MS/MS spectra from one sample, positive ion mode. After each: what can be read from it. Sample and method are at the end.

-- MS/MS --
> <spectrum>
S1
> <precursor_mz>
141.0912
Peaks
95.047  197 (C6H7O+ (C2H6O lost))
97.030  517 (C5H5O2+ (C3H8 lost))
97.046  205
97.066  688 (C6H9O+ (C2H4O lost))
97.968  238
107.078  197
112.035  213
113.095  254 (C7H13O+ (CO lost))
122.983  107
123.049  213
123.080  197 (C8H11O+ (H2O lost))
125.079  180
131.035  279
141.093  1000 (C8H13O2+ precursor)
Result: Ion formula probably C8H13O2+. (p = 0.74). tR 1.1 min.

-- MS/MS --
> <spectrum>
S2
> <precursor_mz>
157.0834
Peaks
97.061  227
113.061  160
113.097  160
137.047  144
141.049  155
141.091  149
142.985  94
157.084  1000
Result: Ion formula probably C6H14NaO3+. A better scan would help confirm this. tR 0.9 min.

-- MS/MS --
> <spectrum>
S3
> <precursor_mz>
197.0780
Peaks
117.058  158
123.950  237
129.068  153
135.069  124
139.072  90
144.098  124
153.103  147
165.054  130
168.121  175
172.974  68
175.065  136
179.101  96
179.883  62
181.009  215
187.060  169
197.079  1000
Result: Ion formula probably C8H14NaO4+. A better scan would help confirm this. Much of the strong signal is not assigned to this ion. tR 0.8 min.

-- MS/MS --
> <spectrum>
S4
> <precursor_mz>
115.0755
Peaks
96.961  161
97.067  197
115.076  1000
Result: Ion formula probably C6H11O2+. A better scan would help confirm this. tR 1.1 min.

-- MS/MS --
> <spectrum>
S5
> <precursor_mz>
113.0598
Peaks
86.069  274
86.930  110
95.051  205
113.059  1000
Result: Ion formula probably C6H9O2+. tR 1.2 min.

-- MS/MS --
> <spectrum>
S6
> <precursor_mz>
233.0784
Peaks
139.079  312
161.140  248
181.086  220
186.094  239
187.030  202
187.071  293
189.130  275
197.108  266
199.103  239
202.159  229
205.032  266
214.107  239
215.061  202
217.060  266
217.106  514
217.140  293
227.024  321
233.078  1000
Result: Ion formula probably C11H14NaO4+. This ion alone may not settle the call. Much of the strong signal is not assigned to this ion. tR 1.0 min.

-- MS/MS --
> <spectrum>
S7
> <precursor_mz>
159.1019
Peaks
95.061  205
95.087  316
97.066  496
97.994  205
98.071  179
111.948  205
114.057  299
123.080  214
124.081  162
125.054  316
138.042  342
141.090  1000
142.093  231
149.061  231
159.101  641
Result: Ion C8H15O3+, likely [M+H]+ of C8H14O3; structure open. tR 1.1 min.

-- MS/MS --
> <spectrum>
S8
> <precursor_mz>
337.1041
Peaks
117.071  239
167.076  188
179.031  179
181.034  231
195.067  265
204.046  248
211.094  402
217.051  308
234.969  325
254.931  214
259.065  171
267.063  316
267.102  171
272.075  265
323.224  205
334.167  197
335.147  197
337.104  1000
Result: Ion formula C18H18NaO5+; adduct and structure open. This ion alone may not settle the call. tR 0.8 min.

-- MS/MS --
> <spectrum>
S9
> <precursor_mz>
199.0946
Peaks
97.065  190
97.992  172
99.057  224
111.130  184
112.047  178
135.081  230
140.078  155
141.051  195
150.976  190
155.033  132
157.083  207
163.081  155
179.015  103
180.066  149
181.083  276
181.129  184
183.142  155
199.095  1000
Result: Ion formula probably C10H15O4+. A better scan would help confirm this. tR 0.9 min.

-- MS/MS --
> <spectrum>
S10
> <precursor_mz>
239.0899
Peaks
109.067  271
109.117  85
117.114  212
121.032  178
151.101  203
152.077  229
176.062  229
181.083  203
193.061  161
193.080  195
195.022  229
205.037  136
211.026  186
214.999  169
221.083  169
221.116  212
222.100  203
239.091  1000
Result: Ion formula probably C10H16NaO5+. This ion alone may not settle the call. Much of the strong signal is not assigned to this ion. tR 0.9 min.

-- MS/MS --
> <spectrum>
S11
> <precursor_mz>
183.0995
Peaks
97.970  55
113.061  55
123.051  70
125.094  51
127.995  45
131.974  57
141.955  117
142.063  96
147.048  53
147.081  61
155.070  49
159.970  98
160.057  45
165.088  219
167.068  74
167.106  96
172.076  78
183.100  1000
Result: Ion formula probably C10H15O3+. A better scan would help confirm this. tR 1.2 min.

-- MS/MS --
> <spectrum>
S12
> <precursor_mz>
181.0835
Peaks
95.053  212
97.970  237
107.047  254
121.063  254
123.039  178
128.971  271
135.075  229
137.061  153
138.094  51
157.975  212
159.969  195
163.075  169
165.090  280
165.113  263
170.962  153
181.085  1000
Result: Ion formula probably C8H14NaO3+. This ion alone may not settle the call. tR 1.2 min.

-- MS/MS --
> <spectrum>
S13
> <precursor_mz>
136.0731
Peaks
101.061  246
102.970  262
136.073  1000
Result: Ion formula probably C6H11NNaO+. A better scan would help confirm this. tR 1.3 min.

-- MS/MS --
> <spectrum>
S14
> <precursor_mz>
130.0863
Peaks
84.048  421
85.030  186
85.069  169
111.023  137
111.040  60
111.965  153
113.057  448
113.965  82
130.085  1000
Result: Ion formula C6H12NO2+; adduct and structure open. tR 0.8 min.

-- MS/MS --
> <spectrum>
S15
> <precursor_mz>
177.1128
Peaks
85.052  104
97.065  255 (C6H9O+ (C2H8O3 lost))
98.065  114
118.942  107
124.081  104
131.972  67
141.091  1000 (C8H13O2+ (2 H2O lost))
142.095  171
143.070  111 (C7H11O3+ (CH6O lost))
158.988  57
159.056  128
159.095  74
159.124  94
159.969  70
160.105  134
161.079  54 (C7H13O4+ (CH4 lost))
167.051  104
177.113  81 (C8H17O4+ precursor)
Result: Ion C8H17O4+, likely [M+H]+ of C8H16O4; structure open. A better scan would help confirm this. (p = 0.88). tR 1.0 min.

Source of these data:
Acquired on: maXis
Sample: method: reverse phase C18, positive ESI, Maxis Impact II; run type: blank
Dataset: Lululemon clothes study
MassIVE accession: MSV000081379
